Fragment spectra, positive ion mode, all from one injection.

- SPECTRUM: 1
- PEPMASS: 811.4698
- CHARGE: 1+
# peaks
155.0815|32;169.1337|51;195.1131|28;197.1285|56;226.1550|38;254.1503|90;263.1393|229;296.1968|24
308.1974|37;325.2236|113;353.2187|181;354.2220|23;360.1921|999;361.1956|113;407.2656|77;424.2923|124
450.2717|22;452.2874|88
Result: Ion formula probably C41H63N8O9+. Estimated probability 0.76. RT 226 s.
Fragment ions: 169.1337 C9H17N2O+ | 197.1285 C10H17N2O2+ | 254.1503 C12H20N3O3+ | 263.1393 C14H19N2O3+

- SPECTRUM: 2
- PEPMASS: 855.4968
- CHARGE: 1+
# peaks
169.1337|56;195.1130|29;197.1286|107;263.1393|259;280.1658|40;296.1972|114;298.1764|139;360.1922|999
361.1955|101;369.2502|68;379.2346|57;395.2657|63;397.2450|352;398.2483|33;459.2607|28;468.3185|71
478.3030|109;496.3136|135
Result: [M+H]+ of C43H66N8O10; a weak lead is CC(C)C(NC(=O)C(NC(=O)C1CCCN1C(=O)C(N)C(C)O)C(C)C)C(=O)NC(C(=O)N1CCCC1C(=O)N1CCCC1C(=O)NC(Cc1ccccc1)C(=O)O)C(C)C or something close to it. Class: Polypeptides. Estimated probability 0.63. RT 228 s.
Fragment ions: 169.1337 C9H17N2O+ | 197.1286 C10H17N2O2+ | 263.1393 C14H19N2O3+ | 296.1972 C15H26N3O3+ | 298.1764 C14H24N3O4+
Ranked candidates for C43H66N8O10 [M+H]+: 0.63 CC(C)C(NC(=O)C(NC(=O)C1CCCN1C(=O)C(N)C(C)O)C(C)C)C(=O)NC(C(=O)N1CCCC1C(=O)N1CCCC1C(=O)NC(Cc1ccccc1)C(=O)O)C(C)C | 0.37 something else

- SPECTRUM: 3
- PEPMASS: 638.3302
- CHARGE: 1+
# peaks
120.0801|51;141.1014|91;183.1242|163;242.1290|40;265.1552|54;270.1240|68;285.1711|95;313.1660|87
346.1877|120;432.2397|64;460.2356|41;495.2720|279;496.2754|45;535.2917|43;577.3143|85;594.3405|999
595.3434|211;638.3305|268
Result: Ion formula probably C32H44N7O7+. Estimated probability 0.69. RT 234 s.
Fragment ions: 120.0801 C8H10N+ | 183.1242 C8H15N4O+ | 242.1290 C14H16N3O+ | 265.1552 C14H21N2O3+ | 270.1240 C15H16N3O2+ | 285.1711 C16H21N4O+ | 460.2356 C26H30N5O3+ | 495.2720 C26H35N6O4+ | 535.2917 C30H39N4O5+ | 577.3143 C31H41N6O5+ loss of CH3NO2 | 594.3405 C31H44N7O5+ loss of CO2 | 638.3305 C32H44N7O7+ precursor

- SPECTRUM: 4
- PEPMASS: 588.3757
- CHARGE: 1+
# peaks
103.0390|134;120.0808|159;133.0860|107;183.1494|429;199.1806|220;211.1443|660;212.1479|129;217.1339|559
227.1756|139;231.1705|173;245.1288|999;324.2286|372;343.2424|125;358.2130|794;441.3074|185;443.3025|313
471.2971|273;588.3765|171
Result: [M+H]+ of C31H49N5O6; a weak lead is CCC(C)C(NC(=O)C1CCCN1C(=O)C(N)Cc1ccccc1)C(=O)NC(CC(C)C)C(=O)NC(C(=O)O)C(C)C or something close to it. Class: Polypeptides. Estimated probability 0.52. RT 237 s.
Fragment ions: 103.0390 C4H7O3+ | 120.0808 C8H10N+ | 183.1494 C10H19N2O+ | 199.1806 C11H23N2O+ | 211.1443 C11H19N2O2+ | 217.1339 C13H17N2O+ | 227.1756 C12H23N2O2+ | 231.1705 C11H23N2O3+ | 245.1288 C14H17N2O2+ | 324.2286 C17H30N3O3+ | 358.2130 C20H28N3O3+ | 441.3074 C22H41N4O5+ | 443.3025 C25H39N4O3+ | 471.2971 C26H39N4O4+ | 588.3765 C31H50N5O6+ precursor
Ranked candidates for C31H49N5O6 [M+H]+: 0.15 CCC(C)C(NC(=O)C(NC(=O)C1CCCN1C(=O)C(N)Cc1ccccc1)C(C)CC)C(=O)NC(C(=O)O)C(C)C | 0.04 CCC(C)C(NC(=O)C1CCCN1C(=O)C(N)Cc1ccccc1)C(=O)NC(CC(C)C)C(=O)NC(C(=O)O)C(C)C | 0.81 something else

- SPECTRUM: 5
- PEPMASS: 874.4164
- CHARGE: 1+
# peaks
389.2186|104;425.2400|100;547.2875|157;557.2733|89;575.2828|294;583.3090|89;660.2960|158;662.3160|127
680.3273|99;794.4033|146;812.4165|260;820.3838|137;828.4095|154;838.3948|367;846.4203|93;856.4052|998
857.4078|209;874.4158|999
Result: Precursor loses H2O to 856.4052, 2 H2O to 838.3948, CH2O2 to 828.4095, 3 H2O to 820.3838. No confident formula. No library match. RT 237 s.

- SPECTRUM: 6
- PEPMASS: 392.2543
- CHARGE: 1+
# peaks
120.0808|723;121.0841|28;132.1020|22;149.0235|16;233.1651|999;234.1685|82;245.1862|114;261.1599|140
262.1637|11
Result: [M+H]+ of C21H33N3O4; a weak lead is Phe-Leu-Leu, CC(C)CC(NC(=O)C(CC(C)C)NC(=O)C(N)Cc1ccccc1)C(=O)O or something close to it. Class: Polypeptides. Estimated probability 0.53. RT 241 s.
Fragment ions: 120.0808 C8H10N+ | 233.1651 C14H21N2O+ | 245.1862 C12H25N2O3+ | 261.1599 C15H21N2O2+
Ranked candidates for C21H33N3O4 [M+H]+: 0.34 Phe-Leu-Leu, CC(C)CC(NC(=O)C(CC(C)C)NC(=O)C(N)Cc1ccccc1)C(=O)O | 0.14 Phe-Leu-Ile, CCC(C)C(NC(=O)C(CC(C)C)NC(=O)C(N)Cc1ccccc1)C(=O)O | 0.08 Phe-Ile-Leu, CCC(C)C(NC(=O)C(N)Cc1ccccc1)C(=O)NC(CC(C)C)C(=O)O | 0.05 Phe-Ile-Ile, CCC(C)C(NC(=O)C(NC(=O)C(N)Cc1ccccc1)C(C)CC)C(=O)O | 0.39 something else

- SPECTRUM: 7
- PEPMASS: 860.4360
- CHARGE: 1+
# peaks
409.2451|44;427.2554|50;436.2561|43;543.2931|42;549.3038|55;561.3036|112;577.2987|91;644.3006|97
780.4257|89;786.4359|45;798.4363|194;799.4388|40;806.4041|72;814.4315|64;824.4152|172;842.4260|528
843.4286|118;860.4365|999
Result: Precursor loses H2O to 842.4260, 2 H2O to 824.4152, CH2O2 to 814.4315, 3 H2O to 806.4041. No confident formula. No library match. RT 242 s.

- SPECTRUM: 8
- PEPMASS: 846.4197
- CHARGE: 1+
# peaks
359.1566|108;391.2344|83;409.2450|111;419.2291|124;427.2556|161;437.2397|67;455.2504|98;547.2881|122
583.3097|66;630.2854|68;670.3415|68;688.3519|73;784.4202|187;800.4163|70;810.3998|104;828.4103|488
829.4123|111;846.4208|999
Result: Precursor loses H2O to 828.4103, 2 H2O to 810.3998, CH2O2 to 800.4163. No confident formula. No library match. RT 243 s.

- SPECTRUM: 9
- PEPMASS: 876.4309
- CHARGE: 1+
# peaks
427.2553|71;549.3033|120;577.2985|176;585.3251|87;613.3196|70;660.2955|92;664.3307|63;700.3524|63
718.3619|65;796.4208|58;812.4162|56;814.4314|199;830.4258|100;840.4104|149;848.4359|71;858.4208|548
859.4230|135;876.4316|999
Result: Precursor loses H2O to 858.4208, CO to 848.4359, 2 H2O to 840.4104, CH2O2 to 830.4258. No confident formula. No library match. RT 245 s.

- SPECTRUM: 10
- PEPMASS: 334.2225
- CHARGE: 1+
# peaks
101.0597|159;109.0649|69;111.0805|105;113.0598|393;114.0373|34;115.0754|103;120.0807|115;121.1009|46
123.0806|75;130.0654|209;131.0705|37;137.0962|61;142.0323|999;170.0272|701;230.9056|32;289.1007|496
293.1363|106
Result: Composition C16H32NO6+; not identified further. Some main peaks are unassigned, so the spectrum may be mixed. RT 245 s.

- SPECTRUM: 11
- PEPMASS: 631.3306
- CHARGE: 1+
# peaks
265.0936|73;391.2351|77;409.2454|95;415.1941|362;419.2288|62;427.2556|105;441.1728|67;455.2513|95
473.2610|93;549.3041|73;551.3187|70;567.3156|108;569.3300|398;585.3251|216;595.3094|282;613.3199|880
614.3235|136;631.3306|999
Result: Precursor loses H2O to 613.3199, 2 H2O to 595.3094, CH2O2 to 585.3251, CH2O2 + H2O to 567.3156. Ranked ion formulas (unconfirmed): C36H44FN4O5+ (95% of fragment height). Top candidate: [M+H]+ of C36H43FN4O5. Assuming C36H44FN4O5+: assigned ions: 613.3199 C36H42FN4O4+, 595.3094 C36H40FN4O3+, 585.3251 C35H42FN4O3+, 569.3300 C35H42FN4O2+, 567.3156 C35H40FN4O2+, 549.3041 C35H38FN4O+, 455.2513 C30H32FN2O+, 441.1728 C26H22FN4O2+, 427.2556 C29H32FN2+, 419.2288 C21H31N4O5+, 415.1941 C25H24FN4O+, 409.2454 C20H33N4O5+. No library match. RT 247 s.

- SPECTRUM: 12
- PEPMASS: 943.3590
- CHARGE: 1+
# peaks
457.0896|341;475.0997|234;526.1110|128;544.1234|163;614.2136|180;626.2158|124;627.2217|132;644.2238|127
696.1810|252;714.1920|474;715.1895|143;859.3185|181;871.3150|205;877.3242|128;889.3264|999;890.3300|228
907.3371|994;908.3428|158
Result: Precursor loses 2 H2O to 907.3371, 3 H2O to 889.3264. No confident formula. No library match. RT 254 s.

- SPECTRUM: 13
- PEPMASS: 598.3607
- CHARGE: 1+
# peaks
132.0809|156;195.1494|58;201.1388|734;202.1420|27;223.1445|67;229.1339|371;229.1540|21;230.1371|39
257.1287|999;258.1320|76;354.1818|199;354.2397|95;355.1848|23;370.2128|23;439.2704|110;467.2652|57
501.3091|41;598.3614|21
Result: Ion C32H48N5O6+, likely [M+H]+ of C32H47N5O6; structure open. Class: Carboxylic acids and derivatives. Estimated probability 0.79. RT 254 s.
Fragment ions: 132.0809 C9H10N+ | 195.1494 C11H19N2O+ | 201.1388 C13H17N2+ | 223.1445 C12H19N2O2+ | 229.1339 C14H17N2O+ | 257.1287 C15H17N2O2+ | 354.1818 C20H24N3O3+ | 354.2397 C18H32N3O4+ | 439.2704 C25H35N4O3+ | 467.2652 C26H35N4O4+ | 598.3614 C32H48N5O6+ precursor

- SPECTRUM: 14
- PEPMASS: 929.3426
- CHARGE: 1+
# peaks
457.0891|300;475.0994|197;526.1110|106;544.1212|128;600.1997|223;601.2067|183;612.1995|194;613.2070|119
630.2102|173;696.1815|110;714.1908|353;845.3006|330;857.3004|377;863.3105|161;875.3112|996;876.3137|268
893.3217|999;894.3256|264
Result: Precursor loses 2 H2O to 893.3217, 3 H2O to 875.3112. No confident formula. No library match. RT 255 s.

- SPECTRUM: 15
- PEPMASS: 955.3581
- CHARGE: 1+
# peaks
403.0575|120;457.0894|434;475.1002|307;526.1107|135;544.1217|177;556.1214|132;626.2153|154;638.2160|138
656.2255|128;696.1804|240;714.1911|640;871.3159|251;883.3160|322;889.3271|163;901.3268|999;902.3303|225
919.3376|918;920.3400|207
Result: Precursor loses 2 H2O to 919.3376, 3 H2O to 901.3268. No confident formula. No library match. RT 256 s.

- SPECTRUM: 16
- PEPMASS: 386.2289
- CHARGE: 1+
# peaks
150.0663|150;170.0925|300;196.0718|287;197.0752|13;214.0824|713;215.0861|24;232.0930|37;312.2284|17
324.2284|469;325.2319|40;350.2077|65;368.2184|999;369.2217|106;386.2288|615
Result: Ion formula probably C18H32N3O6+. Estimated probability 0.67. RT 260 s.
Fragment ions: 150.0663 C7H8N3O+ | 170.0925 C7H12N3O2+ | 196.0718 C8H10N3O3+ | 214.0824 C8H12N3O4+ | 324.2284 C17H30N3O3+ loss of CH2O3 | 350.2077 C18H28N3O4+ loss of 2 H2O | 368.2184 C18H30N3O5+ loss of H2O | 386.2288 C18H32N3O6+ precursor

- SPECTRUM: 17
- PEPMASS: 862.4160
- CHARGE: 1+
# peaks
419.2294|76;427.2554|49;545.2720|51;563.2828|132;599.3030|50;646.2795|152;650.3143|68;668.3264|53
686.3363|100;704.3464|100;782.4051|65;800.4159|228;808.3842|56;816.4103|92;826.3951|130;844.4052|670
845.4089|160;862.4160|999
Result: Precursor loses H2O to 844.4052, 2 H2O to 826.3951, CH2O2 to 816.4103. No confident formula. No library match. RT 261 s.

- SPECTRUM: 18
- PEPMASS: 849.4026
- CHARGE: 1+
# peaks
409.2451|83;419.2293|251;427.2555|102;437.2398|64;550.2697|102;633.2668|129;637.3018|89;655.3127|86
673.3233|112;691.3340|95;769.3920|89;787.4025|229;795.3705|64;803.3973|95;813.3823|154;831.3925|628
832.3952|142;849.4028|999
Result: Precursor loses H2O to 831.3925, 2 H2O to 813.3823, CH2O2 to 803.3973, 3 H2O to 795.3705. No confident formula. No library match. RT 262 s.

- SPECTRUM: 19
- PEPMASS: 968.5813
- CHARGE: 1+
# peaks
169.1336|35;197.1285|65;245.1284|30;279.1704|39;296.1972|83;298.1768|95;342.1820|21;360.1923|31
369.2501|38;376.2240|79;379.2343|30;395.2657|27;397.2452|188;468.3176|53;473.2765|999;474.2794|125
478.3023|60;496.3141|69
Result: [M+H]+ of C49H77N9O11; a weak lead is CC(C)CC(NC(=O)C(Cc1ccccc1)NC(=O)C1CCCN1C(=O)C1CCCN1C(=O)C(NC(=O)C(NC(=O)C(NC(=O)C1CCCN1C(=O)C(N)C(C)O)C(C)C)C(C)C)C(C)C)C(=O)O or something close to it. Class: Polypeptides. Estimated probability 0.50. RT 262 s.
Fragment ions: 197.1285 C10H17N2O2+ | 296.1972 C15H26N3O3+
Ranked candidates for C49H77N9O11 [M+H]+: 0.38 CC(C)CC(NC(=O)C(Cc1ccccc1)NC(=O)C1CCCN1C(=O)C1CCCN1C(=O)C(NC(=O)C(NC(=O)C(NC(=O)C1CCCN1C(=O)C(N)C(C)O)C(C)C)C(C)C)C(C)C)C(=O)O | 0.62 something else

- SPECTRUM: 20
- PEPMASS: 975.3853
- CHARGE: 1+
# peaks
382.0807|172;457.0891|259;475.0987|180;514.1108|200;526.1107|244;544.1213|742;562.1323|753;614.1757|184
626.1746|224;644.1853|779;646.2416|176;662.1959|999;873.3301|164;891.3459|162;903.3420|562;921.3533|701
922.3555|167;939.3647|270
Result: Precursor loses 2 H2O to 939.3647, 3 H2O to 921.3533. No confident formula. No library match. RT 266 s.

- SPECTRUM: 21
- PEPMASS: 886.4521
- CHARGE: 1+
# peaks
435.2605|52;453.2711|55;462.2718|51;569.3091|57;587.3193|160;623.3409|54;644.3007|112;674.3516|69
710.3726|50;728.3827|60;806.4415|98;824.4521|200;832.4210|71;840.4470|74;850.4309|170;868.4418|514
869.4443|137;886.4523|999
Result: Precursor loses H2O to 868.4418, 2 H2O to 850.4309, CH2O2 to 840.4470, 3 H2O to 832.4210. No confident formula. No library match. RT 271 s.

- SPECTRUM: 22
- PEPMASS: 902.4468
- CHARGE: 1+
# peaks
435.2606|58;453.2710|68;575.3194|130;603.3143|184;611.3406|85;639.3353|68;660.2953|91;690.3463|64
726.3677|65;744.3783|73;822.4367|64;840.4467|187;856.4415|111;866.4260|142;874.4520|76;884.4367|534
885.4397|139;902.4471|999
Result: Precursor loses H2O to 884.4367, CO to 874.4520, 2 H2O to 866.4260, CH2O2 to 856.4415. No confident formula. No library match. RT 271 s.

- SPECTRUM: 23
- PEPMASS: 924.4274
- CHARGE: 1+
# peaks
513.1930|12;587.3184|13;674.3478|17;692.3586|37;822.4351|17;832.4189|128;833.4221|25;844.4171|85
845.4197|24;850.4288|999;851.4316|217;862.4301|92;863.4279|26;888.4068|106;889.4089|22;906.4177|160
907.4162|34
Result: Precursor loses H2O to 906.4177, 2 H2O to 888.4068, C2H2O3 to 850.4288. No confident formula. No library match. RT 272 s.

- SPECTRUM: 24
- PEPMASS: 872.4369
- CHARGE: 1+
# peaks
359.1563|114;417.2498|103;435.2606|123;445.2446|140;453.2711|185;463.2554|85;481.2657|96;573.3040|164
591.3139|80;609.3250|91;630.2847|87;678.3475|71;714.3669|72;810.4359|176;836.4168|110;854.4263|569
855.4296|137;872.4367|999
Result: Precursor loses H2O to 854.4263, 2 H2O to 836.4168. No confident formula. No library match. RT 273 s.

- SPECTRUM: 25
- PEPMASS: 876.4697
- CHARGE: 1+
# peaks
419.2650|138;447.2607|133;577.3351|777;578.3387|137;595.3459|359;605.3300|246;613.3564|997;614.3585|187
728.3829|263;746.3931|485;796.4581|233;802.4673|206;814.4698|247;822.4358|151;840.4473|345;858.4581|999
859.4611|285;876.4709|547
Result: Precursor loses H2O to 858.4581, 2 H2O to 840.4473, C2H2O3 to 802.4673. No confident formula. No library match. RT 276 s.

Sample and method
Organism: Pseudomonas sp. GV021
MS platform: Q Exactive
Extract: methanol-water (1:1)
Medium: R2A
Strain: Pseudomonas sp. GV021
Method: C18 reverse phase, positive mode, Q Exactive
Material: culture supernatant
Data set: Populus trees 153 microbial isolates
